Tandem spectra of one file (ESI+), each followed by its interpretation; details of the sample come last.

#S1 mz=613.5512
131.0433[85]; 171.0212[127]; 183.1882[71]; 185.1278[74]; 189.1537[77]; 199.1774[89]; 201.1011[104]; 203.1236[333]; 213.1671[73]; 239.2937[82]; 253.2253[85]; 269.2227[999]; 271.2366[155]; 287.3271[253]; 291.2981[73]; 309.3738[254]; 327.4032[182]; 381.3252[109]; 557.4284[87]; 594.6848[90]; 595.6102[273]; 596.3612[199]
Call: Tentative composition C41H73O3+. A better scan would help confirm this. Some main peaks are unassigned, so the spectrum may be mixed. RT 52.5 min.

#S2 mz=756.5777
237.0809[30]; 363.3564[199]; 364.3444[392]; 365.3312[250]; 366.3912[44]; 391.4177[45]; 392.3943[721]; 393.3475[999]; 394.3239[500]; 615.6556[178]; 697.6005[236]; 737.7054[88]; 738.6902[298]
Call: Tentative composition C43H81NO7P+. The selected precursor is its M+2 isotope peak. RT 59.2 min.

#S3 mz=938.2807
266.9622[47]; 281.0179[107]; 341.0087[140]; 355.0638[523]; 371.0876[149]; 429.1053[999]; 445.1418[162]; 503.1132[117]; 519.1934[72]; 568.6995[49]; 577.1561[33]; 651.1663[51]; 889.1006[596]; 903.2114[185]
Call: Likely siloxane background ion. A better scan would help confirm this. RT 58.7 min.

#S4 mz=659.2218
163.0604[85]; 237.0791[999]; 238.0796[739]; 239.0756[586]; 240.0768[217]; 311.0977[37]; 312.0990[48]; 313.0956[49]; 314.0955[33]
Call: Tentative formulas, best first: C23H39N4O18+ (score 0.15, explains 97%). RT 53.2 min.

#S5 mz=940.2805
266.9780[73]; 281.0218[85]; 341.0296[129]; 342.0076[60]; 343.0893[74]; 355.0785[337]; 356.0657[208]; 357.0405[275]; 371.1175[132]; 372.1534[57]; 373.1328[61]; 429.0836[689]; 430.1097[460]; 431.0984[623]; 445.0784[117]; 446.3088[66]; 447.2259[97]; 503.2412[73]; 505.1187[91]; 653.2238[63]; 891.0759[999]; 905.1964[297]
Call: Likely siloxane background ion. A better scan would help confirm this. RT 58.7 min.

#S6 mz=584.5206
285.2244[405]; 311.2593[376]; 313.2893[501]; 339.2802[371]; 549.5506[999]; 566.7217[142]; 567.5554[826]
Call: Tentative composition C35H70NO5+. Some main peaks are unassigned, so the spectrum may be mixed. RT 58.6 min.

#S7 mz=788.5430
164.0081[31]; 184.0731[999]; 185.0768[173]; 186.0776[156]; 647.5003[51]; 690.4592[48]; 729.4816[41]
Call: Likely the lipid PS 36:2 (C42H78NO10P, [M+H]+). RT 53.6 min.
Fragment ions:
- 184.0731 = C5H15NO4P+
- 647.5003 = C36H72O7P+ (C6H7NO3 lost)

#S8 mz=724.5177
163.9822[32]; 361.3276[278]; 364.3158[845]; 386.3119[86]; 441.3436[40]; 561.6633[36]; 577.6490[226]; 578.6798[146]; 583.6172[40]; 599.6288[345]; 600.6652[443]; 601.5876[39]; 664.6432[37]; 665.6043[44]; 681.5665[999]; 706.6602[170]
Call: Tentative composition C39H76NNaO7P+. This ion alone may not settle the call. Some main peaks are unassigned, so the spectrum may be mixed. RT 59.0 min.

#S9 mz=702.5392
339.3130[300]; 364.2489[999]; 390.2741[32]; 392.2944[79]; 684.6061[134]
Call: Likely formula C39H76NO7P ([M+H]+, ion C39H77NO7P+). Class: Glycerophospholipids. A better scan would help confirm this. RT 58.5 min.
Fragment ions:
- 364.2489 = C21H34NO4+

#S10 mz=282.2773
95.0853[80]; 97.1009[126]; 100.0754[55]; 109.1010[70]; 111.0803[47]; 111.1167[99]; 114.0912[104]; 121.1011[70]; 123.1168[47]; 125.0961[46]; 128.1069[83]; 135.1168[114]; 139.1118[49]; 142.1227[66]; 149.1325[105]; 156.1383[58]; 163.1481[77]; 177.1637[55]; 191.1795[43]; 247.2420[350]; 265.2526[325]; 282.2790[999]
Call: Tentatively the lipid FA 18:1 amide (C18H35NO, [M+H]+). RT 51.9 min.
Fragment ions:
- 95.0853 = C7H11+ (C11H25NO lost)
- 97.1009 = C7H13+ (C11H23NO lost)
- 100.0754 = C5H10NO+ (C13H26 lost)
- 109.1010 = C8H13+ (C10H23NO lost)
- 111.0803 = C7H11O+ (C11H25N lost)
- 111.1167 = C8H15+ (C10H21NO lost)
- 114.0912 = C6H12NO+ (C12H24 lost)
- 121.1011 = C9H13+ (C9H23NO lost)
- 123.1168 = C9H15+ (C9H21NO lost)
- 125.0961 = C8H13O+ (C10H23N lost)
- 128.1069 = C7H14NO+ (C11H22 lost)
- 135.1168 = C10H15+ (C8H21NO lost)
- 139.1118 = C9H15O+ (C9H21N lost)
- 142.1227 = C8H16NO+ (C10H20 lost)
- 149.1325 = C11H17+ (C7H19NO lost)
- 156.1383 = C9H18NO+ (C9H18 lost)
- 247.2420 = C18H31+ (H2O + NH3 lost)
- 265.2526 = C18H33O+ (NH3 lost)
- 282.2790 = C18H36NO+ (precursor)

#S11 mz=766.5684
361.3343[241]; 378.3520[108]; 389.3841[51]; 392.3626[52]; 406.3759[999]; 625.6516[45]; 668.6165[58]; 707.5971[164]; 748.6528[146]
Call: Tentative composition C44H81NO7P+. A better scan would help confirm this. RT 59.1 min.

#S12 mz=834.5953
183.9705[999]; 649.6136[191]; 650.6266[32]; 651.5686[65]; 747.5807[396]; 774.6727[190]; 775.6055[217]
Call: Tentative composition C48H85NO8P+. A better scan would help confirm this. Some main peaks are unassigned, so the spectrum may be mixed. RT 54.4 min.

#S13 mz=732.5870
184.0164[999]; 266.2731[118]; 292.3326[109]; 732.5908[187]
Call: Tentatively the lipid PC O-33:1 (C41H82NO7P, [M+H]+). A better scan would help confirm this. RT 55.8 min.
Fragment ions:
- 184.0164 = C7H7NO3P+
- 732.5908 = C41H83NO7P+ (precursor)

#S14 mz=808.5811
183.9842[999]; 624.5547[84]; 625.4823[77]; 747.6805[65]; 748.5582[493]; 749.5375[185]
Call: Tentative composition C46H83NO8P+. A better scan would help confirm this. Some main peaks are unassigned, so the spectrum may be mixed. RT 53.8 min.

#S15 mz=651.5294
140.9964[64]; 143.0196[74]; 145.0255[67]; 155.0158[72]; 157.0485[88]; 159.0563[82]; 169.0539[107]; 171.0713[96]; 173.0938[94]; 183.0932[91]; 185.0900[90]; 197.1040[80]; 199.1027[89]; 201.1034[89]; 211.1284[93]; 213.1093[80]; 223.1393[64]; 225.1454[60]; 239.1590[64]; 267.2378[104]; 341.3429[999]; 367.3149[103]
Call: Ion formula C43H71O4+; adduct and structure open. A better scan would help confirm this. RT 56.1 min.

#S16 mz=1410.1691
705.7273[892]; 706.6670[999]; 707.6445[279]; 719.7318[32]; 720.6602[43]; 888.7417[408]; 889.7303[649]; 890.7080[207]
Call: Tentative composition C78H163N4O12P2+. This ion alone may not settle the call. Some main peaks are unassigned, so the spectrum may be mixed. RT 52.1 min.

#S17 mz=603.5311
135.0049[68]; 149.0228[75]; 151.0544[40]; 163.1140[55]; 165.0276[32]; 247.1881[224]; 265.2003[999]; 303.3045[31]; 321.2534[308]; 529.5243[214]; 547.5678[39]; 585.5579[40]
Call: Tentative composition C39H71O4+. Some main peaks are unassigned, so the spectrum may be mixed. RT 56.2 min.

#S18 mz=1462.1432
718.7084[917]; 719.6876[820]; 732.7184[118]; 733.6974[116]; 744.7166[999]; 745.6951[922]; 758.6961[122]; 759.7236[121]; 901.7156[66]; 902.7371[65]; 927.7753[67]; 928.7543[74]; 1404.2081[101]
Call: Tentative composition C80H164N2NaO14P2+. This ion alone may not settle the call. Some main peaks are unassigned, so the spectrum may be mixed. RT 56.9 min.

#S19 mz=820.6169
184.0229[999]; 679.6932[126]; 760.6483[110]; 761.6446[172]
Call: Tentative composition C48H87NO7P+. A better scan would help confirm this. RT 56.8 min.

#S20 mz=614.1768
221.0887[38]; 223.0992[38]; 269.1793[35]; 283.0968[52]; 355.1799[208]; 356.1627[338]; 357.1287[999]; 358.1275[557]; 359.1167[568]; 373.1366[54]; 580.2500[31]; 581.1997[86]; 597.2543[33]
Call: Tentative formulas, best first: C29H32N3O10S+ (score 0.10, explains 89%). RT 58.7 min.

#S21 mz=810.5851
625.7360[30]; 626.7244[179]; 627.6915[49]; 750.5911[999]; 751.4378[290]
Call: Tentatively the lipid PC 36:2 (C44H84NO8P, [M+Na]+). The selected precursor is its M+2 isotope peak. RT 55.8 min.

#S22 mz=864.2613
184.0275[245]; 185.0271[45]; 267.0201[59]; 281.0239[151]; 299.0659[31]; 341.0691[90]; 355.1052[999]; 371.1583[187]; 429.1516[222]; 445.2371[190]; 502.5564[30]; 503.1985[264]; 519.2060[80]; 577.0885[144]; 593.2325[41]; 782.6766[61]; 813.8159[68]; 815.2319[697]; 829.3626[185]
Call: Likely siloxane background ion. A better scan would help confirm this. RT 56.6 min.

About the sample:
Organism or sample type: Homo sapiens
Instrument: LTQ Orbitrap Velos
Study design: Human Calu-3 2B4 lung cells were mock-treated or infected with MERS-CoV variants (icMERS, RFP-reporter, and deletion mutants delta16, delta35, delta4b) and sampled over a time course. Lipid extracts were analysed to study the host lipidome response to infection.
Material: Calu-3 2B4 cells
Time: 18 hours
Method: lipidomics, positive mode
Treatment: MERS-CoV delta16 mutant infection
Study: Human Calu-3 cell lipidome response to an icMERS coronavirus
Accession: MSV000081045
